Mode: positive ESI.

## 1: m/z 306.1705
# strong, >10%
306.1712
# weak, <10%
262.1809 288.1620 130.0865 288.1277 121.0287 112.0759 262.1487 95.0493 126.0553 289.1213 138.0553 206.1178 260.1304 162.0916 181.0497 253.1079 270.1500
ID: Best ion formula, uncertain: C17H24NO4+. Confidence 0.79. Eluted at 49 s.
Candidates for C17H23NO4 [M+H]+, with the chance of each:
COc1ccc2c(c1O)C13CCNC(C2)C1(O)CCC(O)C3 11%
CN1CCC23C4C=CC(O)C2OC2C(O)CCC(C(=O)C41)C23 3%
not listed 86%
Assigned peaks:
95.0493: C6H7O+
112.0759: C6H10NO+
121.0287: C7H5O2+
126.0553: C6H8NO2+
130.0865: C6H12NO2+
138.0553: C7H8NO2+
162.0916: C10H12NO+
181.0497: C9H9O4+
206.1178: C12H16NO2+
262.1809: C16H24NO2+
270.1500: C17H20NO2+
306.1712: C17H24NO4+ (precursor)

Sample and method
Source given for the study: environmental samples
Instrument: Q Exactive
Study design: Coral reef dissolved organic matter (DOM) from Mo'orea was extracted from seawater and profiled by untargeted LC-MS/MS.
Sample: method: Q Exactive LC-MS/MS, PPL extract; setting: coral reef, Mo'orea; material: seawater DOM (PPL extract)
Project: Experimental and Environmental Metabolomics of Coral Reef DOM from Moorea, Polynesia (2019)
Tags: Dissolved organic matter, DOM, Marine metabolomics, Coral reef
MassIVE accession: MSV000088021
